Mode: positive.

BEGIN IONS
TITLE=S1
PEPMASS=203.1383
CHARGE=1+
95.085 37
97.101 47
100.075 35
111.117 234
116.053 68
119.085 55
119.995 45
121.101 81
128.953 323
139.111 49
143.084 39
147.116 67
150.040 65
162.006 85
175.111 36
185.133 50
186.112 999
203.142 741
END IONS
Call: Neutral losses: NH3 to 186.112. Small ions: 121.101 C9H13+. No formula scored well. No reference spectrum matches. Retention time: 5.1 min.

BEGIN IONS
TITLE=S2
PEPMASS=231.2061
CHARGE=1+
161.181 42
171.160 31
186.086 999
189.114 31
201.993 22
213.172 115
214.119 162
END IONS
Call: The ion is C12H27N2O2+. This scan alone may not settle the call. Some main peaks are unassigned, so the spectrum may be mixed. Retention time: 4.3 min.

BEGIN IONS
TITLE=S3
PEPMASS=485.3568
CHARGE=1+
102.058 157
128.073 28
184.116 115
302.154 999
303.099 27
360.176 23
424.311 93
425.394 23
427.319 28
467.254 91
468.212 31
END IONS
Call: The ion is C26H49N2O6+. This scan alone may not settle the call. Some main peaks are unassigned, so the spectrum may be mixed. Retention time: 5.1 min.

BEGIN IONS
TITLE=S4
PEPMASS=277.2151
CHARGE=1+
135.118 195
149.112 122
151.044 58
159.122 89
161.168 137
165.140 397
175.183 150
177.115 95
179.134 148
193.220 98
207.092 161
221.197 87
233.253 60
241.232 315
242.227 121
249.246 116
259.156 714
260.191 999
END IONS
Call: The ion is C18H29O2+. This scan alone may not settle the call. Some main peaks are unassigned, so the spectrum may be mixed. Retention time: 4.9 min.

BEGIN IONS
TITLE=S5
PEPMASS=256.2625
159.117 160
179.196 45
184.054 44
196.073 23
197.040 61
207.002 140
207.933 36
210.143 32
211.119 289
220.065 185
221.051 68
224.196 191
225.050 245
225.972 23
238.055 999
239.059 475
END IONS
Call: Ion formula probably C16H34NO+. Some main peaks are unassigned, so the spectrum may be mixed. Retention time: 4.8 min.

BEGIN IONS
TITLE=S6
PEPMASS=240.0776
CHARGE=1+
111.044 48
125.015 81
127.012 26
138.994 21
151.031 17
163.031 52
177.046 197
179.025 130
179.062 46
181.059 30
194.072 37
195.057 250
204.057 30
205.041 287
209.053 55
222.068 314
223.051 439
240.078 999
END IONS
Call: Likely Hydroxynorketamine, NC1(c2ccccc2Cl)CCCC(O)C1=O (C12H14ClNO2, [M+H]+). Retention time: 4.8 min.
Chance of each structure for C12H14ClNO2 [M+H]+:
  Hydroxynorketamine, NC1(c2ccccc2Cl)CCCC(O)C1=O (0.72)
  2-amino-2-(2-chlorophenyl)-5-hydroxycyclohexan-1-one, NC1(c2ccccc2Cl)CCC(O)CC1=O (0.05)
  not listed (0.23)
Peaks:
  240.078: C12H15ClNO2+ (precursor)
  223.051: C12H12ClO2+ loss of NH3
  222.068: C12H13ClNO+ loss of H2O
  205.041: C12H10ClO+ loss of H2O + NH3
  204.057: C12H11ClN+ loss of 2 H2O
  195.057: C11H12ClO+ loss of CH3NO
  194.072: C11H13ClN+ loss of CH2O2
  179.062: C11H12Cl+ loss of CH3NO2
  179.025: C10H8ClO+ loss of C2H7NO
  177.046: C11H10Cl+ loss of CH5NO2
  163.031: C10H8Cl+ loss of C2H7NO2
  138.994: C7H4ClO+
  125.015: C7H6Cl+ chlorobenzyl
  111.044: C6H7O2+

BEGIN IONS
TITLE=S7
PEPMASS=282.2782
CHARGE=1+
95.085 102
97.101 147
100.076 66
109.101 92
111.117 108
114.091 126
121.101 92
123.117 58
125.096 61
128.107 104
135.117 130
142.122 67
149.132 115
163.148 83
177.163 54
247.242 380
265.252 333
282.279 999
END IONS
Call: Tentatively the lipid FA 18:1 amide (C18H35NO, [M+H]+). Retention time: 4.3 min.
Peaks:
  282.279: C18H36NO+ (precursor)
  265.252: C18H33O+ loss of NH3
  247.242: C18H31+ loss of H2O + NH3
  149.132: C11H17+
  142.122: C8H16NO+
  135.117: C10H15+
  128.107: C7H14NO+
  125.096: C8H13O+
  123.117: C9H15+
  121.101: C9H13+
  114.091: C6H12NO+
  111.117: C8H15+
  109.101: C8H13+
  100.076: C5H10NO+
  97.101: C7H13+
  95.085: C7H11+

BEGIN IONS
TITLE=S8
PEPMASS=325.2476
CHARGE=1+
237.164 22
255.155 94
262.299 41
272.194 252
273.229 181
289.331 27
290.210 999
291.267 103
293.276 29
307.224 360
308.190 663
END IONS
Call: Ion formula probably C18H33N2O3+. This ion alone may not settle the call. Retention time: 4.6 min.

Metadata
Source: Mus musculus
Mass spectrometer: LTQ Orbitrap Velos
Time: 6 days
Strain: C57BL/6J
Material: brain cortex
Method: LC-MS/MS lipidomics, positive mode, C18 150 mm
Extract: MPLEx chloroform/methanol, lipid phase
Treatment: West Nile virus E218A mutant
Title: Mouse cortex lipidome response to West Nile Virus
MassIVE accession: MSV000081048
